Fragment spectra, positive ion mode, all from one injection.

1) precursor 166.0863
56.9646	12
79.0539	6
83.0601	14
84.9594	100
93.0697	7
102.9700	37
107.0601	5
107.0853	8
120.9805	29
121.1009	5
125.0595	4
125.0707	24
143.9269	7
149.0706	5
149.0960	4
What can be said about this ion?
Ion formula probably C9H12NO2+. Some main peaks are unassigned, so the spectrum may be mixed. Observed at 16.8 min.

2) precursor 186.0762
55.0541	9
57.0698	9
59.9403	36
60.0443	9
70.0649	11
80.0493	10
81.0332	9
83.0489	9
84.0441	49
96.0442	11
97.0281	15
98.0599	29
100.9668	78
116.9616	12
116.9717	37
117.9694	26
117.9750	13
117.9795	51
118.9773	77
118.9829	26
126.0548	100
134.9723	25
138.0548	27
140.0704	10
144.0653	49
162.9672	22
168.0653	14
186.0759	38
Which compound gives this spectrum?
Ion formula C8H12NO4+; adduct and structure open. Observed at 17.0 min.

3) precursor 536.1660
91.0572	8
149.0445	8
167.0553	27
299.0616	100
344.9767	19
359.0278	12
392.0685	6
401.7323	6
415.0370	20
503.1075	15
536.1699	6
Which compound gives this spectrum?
Likely siloxane background ion. Confidence 0.95. Observed at 16.8 min.

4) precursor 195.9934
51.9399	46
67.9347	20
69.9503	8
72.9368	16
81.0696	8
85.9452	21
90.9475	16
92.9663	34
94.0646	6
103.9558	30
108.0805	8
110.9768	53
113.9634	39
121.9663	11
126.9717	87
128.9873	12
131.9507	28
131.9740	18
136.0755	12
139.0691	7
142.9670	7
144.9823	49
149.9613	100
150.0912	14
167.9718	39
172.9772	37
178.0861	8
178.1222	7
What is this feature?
Likely inorganic or metal-containing ion. Confidence 0.80. Observed at 16.7 min.

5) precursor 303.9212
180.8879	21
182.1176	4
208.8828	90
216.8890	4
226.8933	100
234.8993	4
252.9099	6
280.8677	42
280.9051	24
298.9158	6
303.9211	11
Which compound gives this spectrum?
Likely inorganic or metal-containing ion. Confidence 0.80. Observed at 16.7 min.

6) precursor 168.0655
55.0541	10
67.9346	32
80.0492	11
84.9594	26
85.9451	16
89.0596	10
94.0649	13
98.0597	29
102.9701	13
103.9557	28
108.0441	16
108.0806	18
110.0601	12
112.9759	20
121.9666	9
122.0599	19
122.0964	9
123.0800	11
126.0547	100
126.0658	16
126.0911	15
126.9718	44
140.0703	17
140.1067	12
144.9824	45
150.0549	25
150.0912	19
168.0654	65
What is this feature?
Ion formula C8H10NO3+; adduct and structure open. Observed at 16.9 min.

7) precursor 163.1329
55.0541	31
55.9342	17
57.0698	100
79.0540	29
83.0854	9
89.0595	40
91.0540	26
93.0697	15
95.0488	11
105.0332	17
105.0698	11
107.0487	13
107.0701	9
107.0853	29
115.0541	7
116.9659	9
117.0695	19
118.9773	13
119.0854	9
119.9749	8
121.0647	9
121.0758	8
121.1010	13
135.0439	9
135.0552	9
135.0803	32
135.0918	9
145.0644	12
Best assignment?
Likely formula C8H18O3 ([M+H]+, ion C8H19O3+). Confidence 0.84. Observed at 17.0 min.
Candidates for C8H18O3 [M+H]+, with the chance of each: CC(O)CCOCCC(C)O 0.15 | other 0.85
Peaks: 107.0701: C4H11O3+ (C4H8 lost) | 93.0697: C7H9+ (CH10O3 lost) | 89.0595: C4H9O2+ (C4H10O lost) | 83.0854: C6H11+ (C2H8O3 lost) | 79.0540: C6H7+ (C2H12O3 lost) | 57.0698: C4H9+ | 55.0541: C4H7+

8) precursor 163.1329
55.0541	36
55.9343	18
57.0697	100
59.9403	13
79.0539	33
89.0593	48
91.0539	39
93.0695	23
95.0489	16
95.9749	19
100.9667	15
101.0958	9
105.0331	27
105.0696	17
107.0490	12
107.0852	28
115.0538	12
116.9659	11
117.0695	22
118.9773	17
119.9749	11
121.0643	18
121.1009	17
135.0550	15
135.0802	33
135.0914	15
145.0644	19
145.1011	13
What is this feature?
Likely formula C8H18O3 ([M+H]+, ion C8H19O3+). Observed at 16.4 min.

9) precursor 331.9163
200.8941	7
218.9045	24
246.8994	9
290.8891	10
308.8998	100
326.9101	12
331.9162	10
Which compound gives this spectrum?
Likely inorganic or metal-containing ion. Confidence 0.80. Observed at 16.9 min.

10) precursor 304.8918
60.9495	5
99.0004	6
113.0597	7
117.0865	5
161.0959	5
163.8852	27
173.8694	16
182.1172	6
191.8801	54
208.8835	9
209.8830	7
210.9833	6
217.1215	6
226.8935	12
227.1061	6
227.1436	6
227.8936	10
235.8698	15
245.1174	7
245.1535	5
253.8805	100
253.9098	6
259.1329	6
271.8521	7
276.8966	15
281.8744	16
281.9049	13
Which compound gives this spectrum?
Likely inorganic or metal-containing ion. Confidence 0.80. Observed at 17.0 min.

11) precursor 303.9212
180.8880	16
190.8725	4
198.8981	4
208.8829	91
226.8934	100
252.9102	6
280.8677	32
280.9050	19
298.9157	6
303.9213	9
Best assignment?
Likely inorganic or metal-containing ion. Confidence 0.80. Observed at 16.1 min.

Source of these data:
Acquired on: Orbitrap Fusion Lumos
Run details: run type: blank; method: positive mode, MS2, Orbitrap Fusion Lumos
Dataset: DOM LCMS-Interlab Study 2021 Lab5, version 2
